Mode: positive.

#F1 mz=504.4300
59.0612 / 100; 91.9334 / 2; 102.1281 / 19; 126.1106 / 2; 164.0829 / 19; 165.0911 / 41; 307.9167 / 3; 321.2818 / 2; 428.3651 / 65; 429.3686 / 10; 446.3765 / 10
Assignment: Fragments with one fitting formula: 102.1281 C6H16N+, 59.0612 C2H7N2+. Eluted at 6.2 min.

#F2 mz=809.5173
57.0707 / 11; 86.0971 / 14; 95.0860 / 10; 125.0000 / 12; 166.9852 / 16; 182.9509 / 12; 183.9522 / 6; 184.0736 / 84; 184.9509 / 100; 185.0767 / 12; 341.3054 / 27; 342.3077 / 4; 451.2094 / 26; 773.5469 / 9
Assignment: Fragments with one fitting formula: 95.0860 C7H11+, 86.0971 C5H12N+, 57.0707 C4H9+. Eluted at 6.8 min.

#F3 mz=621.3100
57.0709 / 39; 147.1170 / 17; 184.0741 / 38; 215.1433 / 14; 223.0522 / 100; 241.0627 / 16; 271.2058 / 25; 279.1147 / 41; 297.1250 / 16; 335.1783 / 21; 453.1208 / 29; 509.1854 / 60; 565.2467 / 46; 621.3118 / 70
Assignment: Fragments with one fitting formula: 57.0709 C4H9+. Eluted at 6.8 min.

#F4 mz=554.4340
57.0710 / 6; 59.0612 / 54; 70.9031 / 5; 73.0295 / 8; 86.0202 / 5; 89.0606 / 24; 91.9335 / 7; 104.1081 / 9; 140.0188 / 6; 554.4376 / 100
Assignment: Fragments with one fitting formula: 104.1081 C5H14NO+, 89.0606 C4H9O2+, 73.0295 C3H5O2+, 59.0612 C2H7N2+, 57.0710 C4H9+. Commonly read as 104.1081 (choline), 89.0606 (polyethylene glycol unit), though other structures fit. Eluted at 6.0 min.

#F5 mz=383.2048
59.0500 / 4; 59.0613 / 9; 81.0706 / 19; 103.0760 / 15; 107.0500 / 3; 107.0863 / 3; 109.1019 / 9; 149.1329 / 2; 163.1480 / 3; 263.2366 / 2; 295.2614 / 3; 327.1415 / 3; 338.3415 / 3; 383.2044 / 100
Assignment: Fragment formulas: 327.1415 C14H24NaO7+, 109.1019 C8H13+, 107.0500 C7H7O+, 103.0760 C5H11O2+, 81.0706 C6H9+, 59.0500 C3H7O+. Likely Tributyl citrate, CCCCOC(=O)CC(O)(CC(=O)OCCCC)C(=O)OCCCC (C18H32O7, [M+Na]+). (p = 0.76). Eluted at 6.5 min.
Structure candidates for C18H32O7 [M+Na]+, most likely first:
Tributyl citrate, CCCCOC(=O)CC(O)(CC(=O)OCCCC)C(=O)OCCCC: 0.76
not listed: 0.24

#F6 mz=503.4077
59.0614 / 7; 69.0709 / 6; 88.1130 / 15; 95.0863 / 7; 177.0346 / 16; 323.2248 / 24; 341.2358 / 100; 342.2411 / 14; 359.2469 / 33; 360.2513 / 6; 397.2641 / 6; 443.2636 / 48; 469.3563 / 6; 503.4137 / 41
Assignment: Fragments with one fitting formula: 95.0863 C7H11+, 88.1130 C5H14N+, 69.0709 C5H9+, 59.0614 C2H7N2+. Eluted at 6.9 min.

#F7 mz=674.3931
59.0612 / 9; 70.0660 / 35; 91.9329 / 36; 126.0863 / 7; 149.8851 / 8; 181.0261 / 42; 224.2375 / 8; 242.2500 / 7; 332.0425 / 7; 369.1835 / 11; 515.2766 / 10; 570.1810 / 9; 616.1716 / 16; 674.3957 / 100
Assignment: Fragments with one fitting formula: 70.0660 C4H8N+, 59.0612 C2H7N2+. Commonly read as 70.0660 (proline immonium), though other structures fit. Eluted at 6.1 min.

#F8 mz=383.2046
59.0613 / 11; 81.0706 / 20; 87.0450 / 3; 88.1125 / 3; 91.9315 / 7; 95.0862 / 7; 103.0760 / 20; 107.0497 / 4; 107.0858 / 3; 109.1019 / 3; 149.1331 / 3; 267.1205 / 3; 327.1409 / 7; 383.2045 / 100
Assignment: Likely Tributyl citrate, CCCCOC(=O)CC(O)(CC(=O)OCCCC)C(=O)OCCCC (C18H32O7, [M+Na]+). Class: Carboxylic acids and derivatives. This ion alone may not settle the call. (p = 0.75). Eluted at 8.1 min.

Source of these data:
Species: Homo sapiens
MS platform: Q-Exactive
Preparation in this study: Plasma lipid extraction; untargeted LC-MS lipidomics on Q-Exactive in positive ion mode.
Method: positive mode LC-MS, Q-Exactive
Clinical group: early-stage lung cancer
Material: plasma
Dataset: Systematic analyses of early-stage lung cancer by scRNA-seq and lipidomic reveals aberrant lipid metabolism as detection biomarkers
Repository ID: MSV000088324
